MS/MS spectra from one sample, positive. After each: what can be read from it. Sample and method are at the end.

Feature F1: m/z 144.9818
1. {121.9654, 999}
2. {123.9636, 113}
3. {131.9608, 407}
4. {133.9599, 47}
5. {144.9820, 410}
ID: Reads as inorganic or metal-containing ion. Elutes at 377 s.

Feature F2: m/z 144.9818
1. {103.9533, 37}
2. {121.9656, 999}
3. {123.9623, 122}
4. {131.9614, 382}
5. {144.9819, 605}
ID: Reads as inorganic or metal-containing ion. Elutes at 378 s.

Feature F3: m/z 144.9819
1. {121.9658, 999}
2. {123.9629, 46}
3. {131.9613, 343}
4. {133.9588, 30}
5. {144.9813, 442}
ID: Reads as inorganic or metal-containing ion. Elutes at 380 s.

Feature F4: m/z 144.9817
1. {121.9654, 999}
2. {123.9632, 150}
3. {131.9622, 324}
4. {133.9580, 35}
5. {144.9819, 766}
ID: Reads as inorganic or metal-containing ion. Elutes at 380 s.

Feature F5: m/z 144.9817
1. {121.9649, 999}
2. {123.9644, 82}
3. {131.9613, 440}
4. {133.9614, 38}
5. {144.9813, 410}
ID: Reads as inorganic or metal-containing ion. Elutes at 381 s.

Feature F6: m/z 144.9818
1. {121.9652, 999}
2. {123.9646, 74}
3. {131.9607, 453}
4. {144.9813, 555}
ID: Reads as inorganic or metal-containing ion. Elutes at 381 s.

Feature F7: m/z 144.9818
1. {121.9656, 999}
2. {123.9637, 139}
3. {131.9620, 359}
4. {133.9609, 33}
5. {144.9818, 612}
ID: Reads as inorganic or metal-containing ion. Elutes at 382 s.

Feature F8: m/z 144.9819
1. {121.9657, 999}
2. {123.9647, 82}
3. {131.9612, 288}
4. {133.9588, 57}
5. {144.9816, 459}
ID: Reads as inorganic or metal-containing ion. Elutes at 383 s.

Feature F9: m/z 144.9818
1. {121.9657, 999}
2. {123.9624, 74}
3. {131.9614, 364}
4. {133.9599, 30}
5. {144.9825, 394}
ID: Reads as inorganic or metal-containing ion. Elutes at 384 s.

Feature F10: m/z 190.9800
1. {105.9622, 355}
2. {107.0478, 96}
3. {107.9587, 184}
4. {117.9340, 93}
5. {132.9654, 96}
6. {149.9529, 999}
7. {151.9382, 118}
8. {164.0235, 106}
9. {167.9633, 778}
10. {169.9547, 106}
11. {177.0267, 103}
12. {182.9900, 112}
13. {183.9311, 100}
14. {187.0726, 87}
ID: Reads as inorganic or metal-containing ion. A better scan would help confirm this. Elutes at 384 s.

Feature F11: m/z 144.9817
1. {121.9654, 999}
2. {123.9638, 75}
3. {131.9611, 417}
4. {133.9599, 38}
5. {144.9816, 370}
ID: Reads as inorganic or metal-containing ion. Elutes at 384 s.

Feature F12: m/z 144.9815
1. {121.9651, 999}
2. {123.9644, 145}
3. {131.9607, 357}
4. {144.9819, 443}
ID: Reads as inorganic or metal-containing ion. Elutes at 385 s.

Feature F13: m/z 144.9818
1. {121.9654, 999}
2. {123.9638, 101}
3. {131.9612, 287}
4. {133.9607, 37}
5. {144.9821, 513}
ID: Reads as inorganic or metal-containing ion. Elutes at 386 s.

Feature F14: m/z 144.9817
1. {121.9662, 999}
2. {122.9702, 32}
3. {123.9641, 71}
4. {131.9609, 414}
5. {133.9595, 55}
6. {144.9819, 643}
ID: Reads as inorganic or metal-containing ion. Elutes at 387 s.

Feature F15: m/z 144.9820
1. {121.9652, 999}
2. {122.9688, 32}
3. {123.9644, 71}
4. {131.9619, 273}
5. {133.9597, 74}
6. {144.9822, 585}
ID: Reads as inorganic or metal-containing ion. Elutes at 387 s.

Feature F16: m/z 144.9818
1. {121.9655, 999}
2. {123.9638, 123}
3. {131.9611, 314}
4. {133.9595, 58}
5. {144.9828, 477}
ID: Reads as inorganic or metal-containing ion. Elutes at 388 s.

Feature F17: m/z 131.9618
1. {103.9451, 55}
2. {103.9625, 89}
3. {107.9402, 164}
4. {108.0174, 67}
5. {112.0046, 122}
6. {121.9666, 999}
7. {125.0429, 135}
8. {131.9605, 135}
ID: Reads as inorganic or metal-containing ion. A better scan would help confirm this. Elutes at 389 s.

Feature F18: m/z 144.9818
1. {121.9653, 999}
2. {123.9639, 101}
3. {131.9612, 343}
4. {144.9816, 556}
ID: Reads as inorganic or metal-containing ion. Elutes at 389 s.

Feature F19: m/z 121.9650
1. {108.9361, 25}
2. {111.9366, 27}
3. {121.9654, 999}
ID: Reads as inorganic or metal-containing ion. A better scan would help confirm this. Elutes at 390 s.

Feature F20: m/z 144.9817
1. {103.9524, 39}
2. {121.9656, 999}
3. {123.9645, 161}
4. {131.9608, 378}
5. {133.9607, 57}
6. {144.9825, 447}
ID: Reads as inorganic or metal-containing ion. Elutes at 390 s.

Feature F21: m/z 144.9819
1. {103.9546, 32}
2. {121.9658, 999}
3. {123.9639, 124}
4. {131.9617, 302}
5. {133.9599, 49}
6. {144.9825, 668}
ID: Reads as inorganic or metal-containing ion. Elutes at 391 s.

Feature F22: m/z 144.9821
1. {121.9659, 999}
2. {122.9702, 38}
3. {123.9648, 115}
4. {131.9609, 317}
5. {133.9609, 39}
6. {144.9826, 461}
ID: Reads as inorganic or metal-containing ion. Elutes at 392 s.

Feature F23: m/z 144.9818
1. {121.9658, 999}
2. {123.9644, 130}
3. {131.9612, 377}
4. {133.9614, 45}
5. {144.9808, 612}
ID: Reads as inorganic or metal-containing ion. Elutes at 393 s.

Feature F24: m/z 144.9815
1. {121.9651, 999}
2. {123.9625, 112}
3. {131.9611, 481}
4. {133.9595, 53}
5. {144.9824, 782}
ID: Reads as inorganic or metal-containing ion. Elutes at 393 s.

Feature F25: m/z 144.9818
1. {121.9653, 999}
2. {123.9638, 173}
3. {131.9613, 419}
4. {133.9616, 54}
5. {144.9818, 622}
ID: Reads as inorganic or metal-containing ion. Elutes at 394 s.

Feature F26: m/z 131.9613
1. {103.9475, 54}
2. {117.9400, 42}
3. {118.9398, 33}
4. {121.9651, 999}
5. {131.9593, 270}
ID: Reads as inorganic or metal-containing ion. A better scan would help confirm this. Elutes at 394 s.

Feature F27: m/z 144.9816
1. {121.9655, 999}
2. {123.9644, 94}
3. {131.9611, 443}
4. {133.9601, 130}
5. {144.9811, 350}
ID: Reads as inorganic or metal-containing ion. Elutes at 395 s.

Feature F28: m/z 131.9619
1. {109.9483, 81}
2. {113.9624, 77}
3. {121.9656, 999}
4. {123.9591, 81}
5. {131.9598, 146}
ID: Reads as inorganic or metal-containing ion. A better scan would help confirm this. Elutes at 395 s.

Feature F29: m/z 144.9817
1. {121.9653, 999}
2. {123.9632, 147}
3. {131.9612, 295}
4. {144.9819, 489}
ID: Reads as inorganic or metal-containing ion. Elutes at 396 s.

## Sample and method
Organism: Citrus sinensis
Instrument: maXis 4G
Preparation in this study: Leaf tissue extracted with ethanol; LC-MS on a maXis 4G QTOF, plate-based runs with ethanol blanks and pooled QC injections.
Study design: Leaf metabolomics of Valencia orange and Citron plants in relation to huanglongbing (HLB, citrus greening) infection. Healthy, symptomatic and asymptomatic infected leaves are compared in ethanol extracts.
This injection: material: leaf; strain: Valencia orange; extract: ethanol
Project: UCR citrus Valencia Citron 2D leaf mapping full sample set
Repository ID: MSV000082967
